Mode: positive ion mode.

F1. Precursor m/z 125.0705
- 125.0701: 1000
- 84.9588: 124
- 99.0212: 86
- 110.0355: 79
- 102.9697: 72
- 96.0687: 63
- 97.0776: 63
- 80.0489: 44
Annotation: Tentative composition C6H9N2O+. This scan alone may not settle the call. RT 2.7 min.

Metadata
Mass spectrometer: maXis 4G
Run details: run type: blank
Data set: AMG Bloom Attack
Accession: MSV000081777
